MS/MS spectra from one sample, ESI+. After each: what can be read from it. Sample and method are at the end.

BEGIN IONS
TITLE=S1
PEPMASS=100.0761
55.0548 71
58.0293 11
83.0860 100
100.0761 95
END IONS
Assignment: The ion is C5H10NO+. The spectrum may be mixed. tR 106 s. Energy setting: 57.

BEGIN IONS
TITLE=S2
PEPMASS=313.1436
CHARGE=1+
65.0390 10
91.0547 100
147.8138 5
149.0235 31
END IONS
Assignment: Likely Benzyl butyl phthalate, CCCCOC(=O)c1ccccc1C(=O)OCc1ccccc1 or a close isomer (C19H20O4, [M+H]+). Likely class: Benzene and substituted derivatives. tR 132 s. Energy setting: 57.
Possible structures for C19H20O4 [M+H]+ (probability): Benzyl butyl phthalate, CCCCOC(=O)c1ccccc1C(=O)OCc1ccccc1: 85% | something else: 15%
Peak assignments: 149.0235 = C8H5O3+ | 91.0547 = C7H7+ | 65.0390 = C5H5+

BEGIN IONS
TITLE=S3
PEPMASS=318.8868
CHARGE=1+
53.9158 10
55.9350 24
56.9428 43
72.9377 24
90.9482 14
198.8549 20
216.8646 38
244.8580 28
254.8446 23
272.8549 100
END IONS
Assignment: Likely inorganic or metal-containing ion. tR 132 s. Energy setting: 57.

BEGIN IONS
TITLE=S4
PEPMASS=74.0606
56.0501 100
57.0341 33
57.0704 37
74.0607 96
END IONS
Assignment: Tentative composition C3H8NO+. The spectrum may be mixed. tR 149 s. Energy setting: 57.
Possible structures for C3H7NO [M+H]+ (probability): 2-aminoprop-2-en-1-ol, C=C(N)CO: 15% | N-Methylacetamide, CNC(C)=O: 11% | Propanamide, CCC(N)=O: 9% | 3-aminoprop-2-en-1-ol, NC=CCO: 8% | Aminoacetone, CC(=O)CN: 7% | something else: 50%
Peak assignments: 74.0607 = precursor | 57.0341 = C3H5O+ (NH3 lost) | 56.0501 = C3H6N+ (H2O lost)

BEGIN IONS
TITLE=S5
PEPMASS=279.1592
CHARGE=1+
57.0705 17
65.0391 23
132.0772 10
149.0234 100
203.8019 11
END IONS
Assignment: C16H23O4+; most likely C16H22O4 as [M+H]+. No structure assigned. Likely class: Benzene and substituted derivatives. tR 159 s. Energy setting: 57.
Possible structures for C16H22O4 [M+H]+ (probability): O=C1CCC2(CC1)OOC1(O2)C2CC3CC(C2)CC1C3: 42% | Dibutyl phthalate, CCCCOC(=O)c1ccccc1C(=O)OCCCC: 29% | Diisobutyl phthalate, CC(C)COC(=O)c1ccccc1C(=O)OCC(C)C: 12% | something else: 17%
Peak assignments: 149.0234 = C8H5O3+ | 65.0391 = C5H5+ | 57.0705 = C4H9+

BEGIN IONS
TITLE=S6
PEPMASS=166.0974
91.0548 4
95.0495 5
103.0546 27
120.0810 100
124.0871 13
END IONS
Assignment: C8H12N3O+; most likely C8H11N3O as [M+H]+. No structure assigned. The spectrum may be mixed. tR 165 s. Energy setting: 57.

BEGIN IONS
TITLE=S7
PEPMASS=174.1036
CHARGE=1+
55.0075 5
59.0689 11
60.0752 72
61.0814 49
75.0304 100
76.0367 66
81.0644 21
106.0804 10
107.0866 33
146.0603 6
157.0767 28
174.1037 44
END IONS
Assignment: Neutral losses: NH3 to 157.0767. Low-mass fragments fit 157.0767 C10H9N2+. tR 166 s. Energy setting: 57.

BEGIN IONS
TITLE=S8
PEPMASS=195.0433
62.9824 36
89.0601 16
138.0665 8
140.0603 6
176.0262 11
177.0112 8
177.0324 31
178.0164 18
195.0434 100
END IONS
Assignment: Neutral losses: NH3 to 178.0164, H2O to 177.0324. Low-mass fragments fit 89.0601 C4H9O2+. Commonly read as 89.0601 (polyethylene glycol unit), though other structures fit. tR 169 s. Energy setting: 57.

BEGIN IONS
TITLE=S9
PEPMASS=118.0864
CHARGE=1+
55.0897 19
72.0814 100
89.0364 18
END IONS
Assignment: The ion is C5H12NO2+. Likely class: Carboxylic acids and derivatives. A better scan would help confirm this. tR 228 s. Energy setting: 57.
Peak assignments: 72.0814 = C4H10N+ (CH2O2 lost)

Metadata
Mass spectrometer: Thermo Q Exactive HF hybrid Orbitrap
Sample: run type: blank
Title: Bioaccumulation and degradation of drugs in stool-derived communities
